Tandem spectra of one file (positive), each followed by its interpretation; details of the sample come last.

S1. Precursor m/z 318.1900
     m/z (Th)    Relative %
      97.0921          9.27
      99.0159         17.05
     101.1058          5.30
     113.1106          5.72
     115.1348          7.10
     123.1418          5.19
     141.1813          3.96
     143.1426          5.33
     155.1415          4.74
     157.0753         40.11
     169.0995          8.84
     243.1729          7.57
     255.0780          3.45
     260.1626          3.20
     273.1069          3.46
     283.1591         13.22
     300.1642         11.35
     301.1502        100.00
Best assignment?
The ion is C15H28NO6+. A better scan would help confirm this. It comes off at 105 s.

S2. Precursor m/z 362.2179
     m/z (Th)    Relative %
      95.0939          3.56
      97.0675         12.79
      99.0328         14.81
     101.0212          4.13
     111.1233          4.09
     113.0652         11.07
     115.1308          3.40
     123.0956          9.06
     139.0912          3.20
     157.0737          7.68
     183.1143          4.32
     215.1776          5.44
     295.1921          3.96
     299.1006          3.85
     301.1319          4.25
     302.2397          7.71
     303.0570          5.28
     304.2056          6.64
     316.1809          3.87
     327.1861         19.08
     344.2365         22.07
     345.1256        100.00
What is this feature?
The ion is C17H32NO7+. A better scan would help confirm this. Some main peaks are unassigned, so the spectrum may be mixed. It comes off at 112 s.

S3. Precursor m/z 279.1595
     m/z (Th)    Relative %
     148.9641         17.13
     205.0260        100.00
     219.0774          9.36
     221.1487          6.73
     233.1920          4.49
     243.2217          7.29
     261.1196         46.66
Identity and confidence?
Ion formula probably C16H23O4+. A better scan would help confirm this. Some main peaks are unassigned, so the spectrum may be mixed. It comes off at 121 s.

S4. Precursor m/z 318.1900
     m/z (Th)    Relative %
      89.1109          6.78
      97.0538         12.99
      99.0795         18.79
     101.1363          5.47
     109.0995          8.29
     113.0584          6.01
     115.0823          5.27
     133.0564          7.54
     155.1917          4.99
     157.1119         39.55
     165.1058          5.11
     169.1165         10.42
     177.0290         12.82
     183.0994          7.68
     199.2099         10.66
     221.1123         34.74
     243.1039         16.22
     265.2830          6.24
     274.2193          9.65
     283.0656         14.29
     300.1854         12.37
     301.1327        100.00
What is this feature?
The ion is C15H28NO6+. A better scan would help confirm this. Some main peaks are unassigned, so the spectrum may be mixed. It comes off at 130 s.

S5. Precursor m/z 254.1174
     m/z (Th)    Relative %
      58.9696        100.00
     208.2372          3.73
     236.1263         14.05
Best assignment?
Ion formula probably C16H16NO2+. A better scan would help confirm this. Some main peaks are unassigned, so the spectrum may be mixed. It comes off at 134 s.

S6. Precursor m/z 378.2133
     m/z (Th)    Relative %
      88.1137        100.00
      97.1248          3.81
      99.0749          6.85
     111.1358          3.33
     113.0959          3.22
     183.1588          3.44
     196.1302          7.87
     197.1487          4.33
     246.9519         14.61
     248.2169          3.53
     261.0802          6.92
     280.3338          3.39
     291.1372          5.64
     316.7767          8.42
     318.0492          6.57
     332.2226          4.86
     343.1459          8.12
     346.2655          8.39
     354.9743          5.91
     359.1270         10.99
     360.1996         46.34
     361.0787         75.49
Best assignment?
Ion formula probably C17H32NO8+. A better scan would help confirm this. Some main peaks are unassigned, so the spectrum may be mixed. It comes off at 137 s.

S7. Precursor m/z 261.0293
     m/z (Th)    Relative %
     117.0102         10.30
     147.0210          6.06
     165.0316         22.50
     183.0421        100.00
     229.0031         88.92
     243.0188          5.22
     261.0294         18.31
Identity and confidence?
Likely metal adduct ion. Estimated probability 0.72. It comes off at 139 s.

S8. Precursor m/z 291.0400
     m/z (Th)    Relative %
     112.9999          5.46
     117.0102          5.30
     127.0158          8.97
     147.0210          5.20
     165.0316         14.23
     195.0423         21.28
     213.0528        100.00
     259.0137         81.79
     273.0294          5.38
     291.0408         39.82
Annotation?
Likely metal adduct ion. Estimated probability 0.50. It comes off at 142 s.

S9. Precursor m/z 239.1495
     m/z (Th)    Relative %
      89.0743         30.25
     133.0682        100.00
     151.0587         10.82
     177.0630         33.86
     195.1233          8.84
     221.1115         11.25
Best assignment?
The ion is C10H23O6+. A better scan would help confirm this. Some main peaks are unassigned, so the spectrum may be mixed. It comes off at 145 s.

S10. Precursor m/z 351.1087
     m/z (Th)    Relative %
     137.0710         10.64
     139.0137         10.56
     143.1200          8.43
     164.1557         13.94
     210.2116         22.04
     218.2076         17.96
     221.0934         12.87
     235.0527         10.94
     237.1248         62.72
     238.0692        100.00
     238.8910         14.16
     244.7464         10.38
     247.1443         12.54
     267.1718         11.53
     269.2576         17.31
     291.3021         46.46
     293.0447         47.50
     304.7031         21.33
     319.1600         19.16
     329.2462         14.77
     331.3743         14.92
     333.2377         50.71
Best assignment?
By mass alone: 139.0137 C5H3N2O3+, 137.0710 C7H9N2O+. It comes off at 148 s.

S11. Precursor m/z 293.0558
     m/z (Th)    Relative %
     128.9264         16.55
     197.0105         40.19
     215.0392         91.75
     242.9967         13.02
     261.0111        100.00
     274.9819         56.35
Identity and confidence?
Ion formula probably C7H19O8P2+. This ion alone may not settle the call. Some main peaks are unassigned, so the spectrum may be mixed. It comes off at 156 s.

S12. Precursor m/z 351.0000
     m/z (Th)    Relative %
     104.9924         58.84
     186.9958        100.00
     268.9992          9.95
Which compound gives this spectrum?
Likely salt cluster ion: C8H12O8Na5+. Estimated probability 0.97. It comes off at 157 s.

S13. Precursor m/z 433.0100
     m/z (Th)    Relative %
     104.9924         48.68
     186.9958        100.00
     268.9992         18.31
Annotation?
Likely salt cluster ion: C10H15O10Na6+. Estimated probability 0.87. It comes off at 157 s.

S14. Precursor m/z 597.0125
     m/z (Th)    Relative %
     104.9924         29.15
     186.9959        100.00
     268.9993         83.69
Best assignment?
Likely salt cluster ion: C14H21O14Na8+. Estimated probability 0.94. It comes off at 159 s.

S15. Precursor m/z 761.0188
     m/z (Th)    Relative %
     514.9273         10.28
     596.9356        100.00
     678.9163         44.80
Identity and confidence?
Likely salt cluster ion: C18H27O18Na10+. A better scan would help confirm this. Estimated probability 0.84. It comes off at 161 s.

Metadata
MS platform: LTQ Velos ETD
Run type: pooled QC
Method: lipidomics LC-MS/MS positive mode
Dataset: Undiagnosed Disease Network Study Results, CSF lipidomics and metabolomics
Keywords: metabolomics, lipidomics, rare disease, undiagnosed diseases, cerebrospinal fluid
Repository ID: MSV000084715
